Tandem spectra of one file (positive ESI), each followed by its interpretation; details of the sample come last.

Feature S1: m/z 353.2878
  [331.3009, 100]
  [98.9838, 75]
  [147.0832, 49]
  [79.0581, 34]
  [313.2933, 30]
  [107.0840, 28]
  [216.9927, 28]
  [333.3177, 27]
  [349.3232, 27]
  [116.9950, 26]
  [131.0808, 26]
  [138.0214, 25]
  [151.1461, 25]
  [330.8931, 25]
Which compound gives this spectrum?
Fragments with one fitting formula: 131.0808 C5H11N2O2+. RT = 7.8 min

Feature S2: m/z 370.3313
  [132.1013, 100] (C6H14NO2+)
  [86.0959, 45] (C5H12N+)
  [368.3751, 34]
  [370.3322, 13] (C22H44NO3+ precursor)
  [133.1010, 11] (C10H13+)
  [324.3270, 10]
  [239.2404, 7]
  [147.1190, 4]
  [79.0558, 4]
  [161.1315, 4] (C12H17+)
  [170.0412, 4]
  [149.1358, 4]
  [221.2270, 4]
  [352.2995, 4]
What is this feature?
Composition C22H44NO3+; not identified further. A better scan would help confirm this. Estimated probability 0.98. RT = 7.6 min

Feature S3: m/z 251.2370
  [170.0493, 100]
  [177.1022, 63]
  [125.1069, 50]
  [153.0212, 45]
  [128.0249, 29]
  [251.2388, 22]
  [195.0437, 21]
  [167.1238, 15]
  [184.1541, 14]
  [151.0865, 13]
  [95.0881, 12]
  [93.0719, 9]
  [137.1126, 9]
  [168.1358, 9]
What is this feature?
Composition C17H31O+; not identified further. A better scan would help confirm this. Much of the strong signal is not assigned to this ion. RT = 7.6 min

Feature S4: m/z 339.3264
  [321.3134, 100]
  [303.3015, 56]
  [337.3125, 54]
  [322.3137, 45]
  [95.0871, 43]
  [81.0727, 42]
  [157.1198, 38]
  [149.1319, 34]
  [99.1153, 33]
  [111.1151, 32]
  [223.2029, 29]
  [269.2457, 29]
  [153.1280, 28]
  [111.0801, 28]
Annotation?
Best ion formula, uncertain: C22H43O2+. RT = 7.6 min

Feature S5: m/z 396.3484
  [132.1011, 100] (C6H14NO2+)
  [86.0958, 37] (C5H12N+)
  [396.3459, 33] (C24H46NO3+ precursor)
  [350.3432, 11]
  [378.3384, 7]
  [97.1016, 6] (C7H13+)
  [133.1072, 5]
  [142.1210, 4]
  [364.1792, 4]
  [105.0681, 3]
  [242.1557, 3]
  [377.0755, 3]
  [195.1180, 3]
  [81.0691, 3]
Annotation?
C24H46NO3+; most likely C24H45NO3 as [M+H]+. No structure assigned. A better scan would help confirm this. Estimated probability 0.70. RT = 7.7 min

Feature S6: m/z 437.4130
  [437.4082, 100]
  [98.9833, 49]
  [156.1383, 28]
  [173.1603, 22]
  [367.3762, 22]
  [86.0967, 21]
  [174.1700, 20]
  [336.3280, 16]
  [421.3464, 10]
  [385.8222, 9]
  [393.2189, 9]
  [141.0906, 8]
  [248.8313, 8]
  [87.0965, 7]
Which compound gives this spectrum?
Fragments with one fitting formula: 174.1700 C7H20N5+, 141.0906 C8H13O2+. RT = 7.6 min

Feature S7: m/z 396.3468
  [132.1014, 100] (C6H14NO2+)
  [86.0953, 62] (C5H12N+)
  [396.3471, 28] (C24H46NO3+ precursor)
  [378.3342, 7] (C24H44NO2+ (loss of H2O))
  [133.1026, 5]
  [350.3358, 5]
  [265.2650, 4]
  [351.3452, 3]
  [95.0834, 3]
Annotation?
A weak lead: FA 18:1 amide of leucine, C24H45NO3, [M+H]+. A better scan would help confirm this. Estimated probability 0.54. RT = 7.7 min

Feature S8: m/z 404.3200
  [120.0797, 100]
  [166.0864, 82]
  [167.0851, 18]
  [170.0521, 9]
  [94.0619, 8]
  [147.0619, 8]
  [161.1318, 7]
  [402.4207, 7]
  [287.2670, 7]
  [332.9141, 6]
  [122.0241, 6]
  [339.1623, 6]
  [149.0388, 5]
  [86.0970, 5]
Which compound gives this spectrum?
Fragments with one fitting formula: 167.0851 C13H11+, 161.1318 C12H17+. RT = 7.6 min

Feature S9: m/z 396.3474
  [132.1016, 100] (C6H14NO2+)
  [86.0960, 66] (C5H12N+)
  [396.3483, 37] (C24H46NO3+ precursor)
  [350.3392, 4] (C23H44NO+ (loss of CH2O2))
  [378.3340, 4]
  [142.1251, 3]
Identity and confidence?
C24H46NO3+; most likely C24H45NO3 as [M+H]+. No structure assigned. Estimated probability 0.97. RT = 7.7 min

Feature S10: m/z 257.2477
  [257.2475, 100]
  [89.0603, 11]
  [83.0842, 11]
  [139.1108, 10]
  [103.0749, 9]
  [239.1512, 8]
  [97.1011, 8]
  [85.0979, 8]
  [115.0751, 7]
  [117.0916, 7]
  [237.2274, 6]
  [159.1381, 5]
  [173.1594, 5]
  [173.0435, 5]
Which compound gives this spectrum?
Composition C16H33O2+; not identified further. RT = 7.6 min

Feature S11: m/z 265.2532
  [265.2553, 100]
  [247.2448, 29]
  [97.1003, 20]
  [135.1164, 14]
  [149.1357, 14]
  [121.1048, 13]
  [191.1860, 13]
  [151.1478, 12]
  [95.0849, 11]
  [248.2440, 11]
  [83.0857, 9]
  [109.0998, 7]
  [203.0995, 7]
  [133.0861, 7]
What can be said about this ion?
Fragments with one fitting formula: 151.1478 C11H19+, 135.1164 C10H15+, 97.1003 C7H13+, 95.0849 C7H11+, 83.0857 C6H11+. RT = 7.8 min

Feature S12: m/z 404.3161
  [166.0853, 100] (C9H12NO2+)
  [120.0806, 64] (C8H10N+)
  [404.3195, 15]
  [167.0876, 7]
  [121.0838, 6]
  [358.3118, 5]
  [131.0500, 4]
  [345.2397, 3]
Which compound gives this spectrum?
Likely Phe-C16:0, CCCCCCCCCCCCCCCC(=O)NC(Cc1ccccc1)C(=O)O or a close isomer (C25H41NO3, [M+H]+). Class: Carboxylic acids and derivatives. Estimated probability 0.87. RT = 7.6 min.
Structure candidates for C25H41NO3 [M+H]+, most likely first: Phe-C16:0, CCCCCCCCCCCCCCCC(=O)NC(Cc1ccccc1)C(=O)O 87% | other 13%

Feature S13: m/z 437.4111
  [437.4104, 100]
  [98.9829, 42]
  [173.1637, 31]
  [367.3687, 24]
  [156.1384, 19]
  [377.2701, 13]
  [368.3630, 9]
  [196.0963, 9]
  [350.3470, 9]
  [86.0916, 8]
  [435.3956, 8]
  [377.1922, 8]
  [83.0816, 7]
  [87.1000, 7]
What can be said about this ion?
Not annotated. RT = 7.5 min

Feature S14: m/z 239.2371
  [95.0842, 100] (C7H11+)
  [85.1016, 98] (C6H13+)
  [109.0998, 48] (C8H13+)
  [83.0836, 45]
  [81.0686, 41] (C6H9+)
  [97.1001, 26] (C7H13+)
  [239.2371, 23] (C16H31O+ precursor)
  [123.1165, 19] (C9H15+)
  [99.1172, 14] (C7H15+)
  [99.0795, 11] (C6H11O+)
  [137.1316, 9] (C10H17+)
  [85.0630, 8]
  [96.0873, 7]
  [139.1482, 7] (C10H19+)
Identity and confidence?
Composition C16H31O+; not identified further. Class: Fatty Acyls. A better scan would help confirm this. Estimated probability 0.98. RT = 7.7 min.
Structure candidates for C16H32O2 [M+H-H2O]+, most likely first: Palmitic acid, CCCCCCCCCCCCCCCC(=O)O 47% | 2,3-dimethyltetradecanoic acid, CCCCCCCCCCCC(C)C(C)C(=O)O 5% | other 48%

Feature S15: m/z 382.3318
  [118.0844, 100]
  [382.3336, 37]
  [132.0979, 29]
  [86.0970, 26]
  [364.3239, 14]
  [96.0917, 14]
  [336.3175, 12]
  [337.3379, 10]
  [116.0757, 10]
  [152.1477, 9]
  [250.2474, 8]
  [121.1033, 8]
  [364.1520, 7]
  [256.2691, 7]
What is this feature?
Composition C23H44NO3+; not identified further. A better scan would help confirm this. Much of the strong signal is not assigned to this ion. RT = 7.5 min

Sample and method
Organism or sample type: Homo sapiens
MS platform: maXis impact HD
Study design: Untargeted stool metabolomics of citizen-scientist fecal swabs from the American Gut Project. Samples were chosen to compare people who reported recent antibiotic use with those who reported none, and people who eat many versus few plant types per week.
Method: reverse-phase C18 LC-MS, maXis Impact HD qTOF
Material: stool (fecal swab)
Extract: 90% ethanol-water
Project: American Gut Phase 1 - Metabolomics
Accession: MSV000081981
